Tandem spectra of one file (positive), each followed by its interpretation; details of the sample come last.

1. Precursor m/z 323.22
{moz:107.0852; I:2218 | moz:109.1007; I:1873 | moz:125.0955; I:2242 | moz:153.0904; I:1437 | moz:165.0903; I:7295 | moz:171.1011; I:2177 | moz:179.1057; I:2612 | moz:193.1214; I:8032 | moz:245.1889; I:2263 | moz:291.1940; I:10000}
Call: Small ions: 171.1011 C9H15O3+, 125.0955 C8H13O+, 109.1007 C8H13+, 107.0852 C8H11+. Elutes at 646 s.

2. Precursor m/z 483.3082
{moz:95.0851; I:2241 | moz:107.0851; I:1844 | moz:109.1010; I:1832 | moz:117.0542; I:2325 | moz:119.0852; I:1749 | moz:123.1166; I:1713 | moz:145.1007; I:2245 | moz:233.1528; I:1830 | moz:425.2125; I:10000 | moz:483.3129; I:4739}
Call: Small ions: 145.1007 C11H13+, 123.1166 C9H15+, 119.0852 C9H11+, 117.0542 C5H9O3+, 109.1010 C8H13+, 107.0851 C8H11+, 95.0851 C7H11+. Elutes at 646 s.

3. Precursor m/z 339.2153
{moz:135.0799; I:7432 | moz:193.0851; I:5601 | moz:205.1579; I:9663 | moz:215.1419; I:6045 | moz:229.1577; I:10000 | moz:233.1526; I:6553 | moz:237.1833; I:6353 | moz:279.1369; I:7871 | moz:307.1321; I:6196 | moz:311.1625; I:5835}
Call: Small ions: 135.0799 C9H11O+. Elutes at 638 s.

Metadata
Source given for the study: environmental samples
MS platform: Q Exactive
Preparation in this study: Soil water solid phase extraction (PPL), eluted with methanol; reverse phase C18 LC-MS/MS, Q Exactive, positive electrospray.
Sample: method: C18 reverse phase, positive mode, Q Exactive; material: soil dissolved organic matter; setting: Amazon rain-forest soil; extract: solid phase extraction (PPL), methanol
Data set: Soil DOM
Tags: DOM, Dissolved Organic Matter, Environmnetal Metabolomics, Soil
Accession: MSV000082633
